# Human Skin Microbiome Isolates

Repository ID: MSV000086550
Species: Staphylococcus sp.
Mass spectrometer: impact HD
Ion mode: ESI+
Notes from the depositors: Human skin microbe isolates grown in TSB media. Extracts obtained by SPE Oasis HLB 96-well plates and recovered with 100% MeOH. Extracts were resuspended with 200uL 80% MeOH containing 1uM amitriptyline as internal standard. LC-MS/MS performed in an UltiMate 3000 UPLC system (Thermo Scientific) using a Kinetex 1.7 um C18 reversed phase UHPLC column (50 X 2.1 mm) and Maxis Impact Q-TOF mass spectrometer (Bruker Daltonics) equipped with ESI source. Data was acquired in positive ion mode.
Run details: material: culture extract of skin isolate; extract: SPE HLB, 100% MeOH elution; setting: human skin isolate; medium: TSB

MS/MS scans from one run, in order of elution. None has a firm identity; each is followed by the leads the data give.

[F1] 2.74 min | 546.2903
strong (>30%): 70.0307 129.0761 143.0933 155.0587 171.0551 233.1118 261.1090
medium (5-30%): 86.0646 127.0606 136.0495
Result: Unknown.

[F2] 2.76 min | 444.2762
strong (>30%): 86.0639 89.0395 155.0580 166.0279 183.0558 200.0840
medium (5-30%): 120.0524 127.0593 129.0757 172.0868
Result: Low-mass fragments fit 172.0868 C10H10N3+.

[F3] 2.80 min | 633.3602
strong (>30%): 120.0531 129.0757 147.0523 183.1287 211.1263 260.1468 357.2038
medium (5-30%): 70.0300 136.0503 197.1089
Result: Unknown.

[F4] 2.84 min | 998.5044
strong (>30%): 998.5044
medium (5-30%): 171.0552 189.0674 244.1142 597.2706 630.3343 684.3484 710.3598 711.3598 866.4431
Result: Unassigned.

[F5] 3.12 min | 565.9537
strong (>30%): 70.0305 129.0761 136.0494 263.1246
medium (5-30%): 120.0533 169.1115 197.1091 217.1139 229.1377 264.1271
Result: No annotation.

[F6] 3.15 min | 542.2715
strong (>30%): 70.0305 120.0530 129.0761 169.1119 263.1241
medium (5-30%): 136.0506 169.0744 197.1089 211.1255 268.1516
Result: Not annotated.

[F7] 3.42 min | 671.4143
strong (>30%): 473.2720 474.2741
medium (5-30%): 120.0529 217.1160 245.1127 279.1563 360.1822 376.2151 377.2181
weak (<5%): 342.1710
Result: Tentative composition C35H55N6O7+. The call may need more than this one scan. (p = 0.53).
Peak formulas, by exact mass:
473.2720 C20H37N6O7+
376.2151 C24H28N2O2+•
360.1822 C21H22N5O+
279.1563 C12H19N6O2+
245.1127 C10H17N2O5+

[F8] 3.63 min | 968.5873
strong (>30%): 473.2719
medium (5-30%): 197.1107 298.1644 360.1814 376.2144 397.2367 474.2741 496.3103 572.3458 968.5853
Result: Ion C49H78N9O11+, likely [M+H]+ of C49H77N9O11; structure open. A better scan would help confirm this. (p = 0.73).
Peak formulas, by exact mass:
968.5853 C49H78N9O11+ precursor
397.2367 C25H33O4+
298.1644 C15H24NO5+
Chance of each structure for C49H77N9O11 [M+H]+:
CC(C)CC(NC(=O)C(Cc1ccccc1)NC(=O)C1CCCN1C(=O)C1CCCN1C(=O)C(NC(=O)C(NC(=O)C(NC(=O)C1CCCN1C(=O)C(N)C(C)O)C(C)C)C(C)C)C(C)C)C(=O)O (28%)
not listed (72%)

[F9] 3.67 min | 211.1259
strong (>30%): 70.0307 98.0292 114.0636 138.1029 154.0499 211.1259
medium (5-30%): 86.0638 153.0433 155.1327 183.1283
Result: Unknown.

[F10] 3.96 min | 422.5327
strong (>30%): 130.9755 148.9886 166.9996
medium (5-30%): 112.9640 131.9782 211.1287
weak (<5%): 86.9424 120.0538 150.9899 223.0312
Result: Reads as inorganic or metal-containing ion. (p = 0.80)

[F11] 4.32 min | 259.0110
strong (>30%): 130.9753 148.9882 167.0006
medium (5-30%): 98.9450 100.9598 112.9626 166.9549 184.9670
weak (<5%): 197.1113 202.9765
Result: Reads as inorganic or metal-containing ion. A better scan would help confirm this. (p = 0.78)

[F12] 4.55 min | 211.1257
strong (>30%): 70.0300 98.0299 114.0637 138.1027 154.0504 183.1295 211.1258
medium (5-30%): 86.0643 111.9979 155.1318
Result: Precursor loses CO to 183.1295.

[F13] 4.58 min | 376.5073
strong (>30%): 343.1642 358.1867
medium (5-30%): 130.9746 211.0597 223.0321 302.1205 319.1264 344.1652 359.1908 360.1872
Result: Reads as inorganic or metal-containing ion. A better scan would help confirm this. (p = 0.78)

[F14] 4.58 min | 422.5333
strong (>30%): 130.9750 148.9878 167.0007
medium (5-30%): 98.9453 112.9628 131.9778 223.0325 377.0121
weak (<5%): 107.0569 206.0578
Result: Reads as inorganic or metal-containing ion. (p = 0.80)

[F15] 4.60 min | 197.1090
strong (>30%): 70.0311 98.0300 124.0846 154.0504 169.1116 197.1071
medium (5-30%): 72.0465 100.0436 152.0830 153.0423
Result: Unassigned.
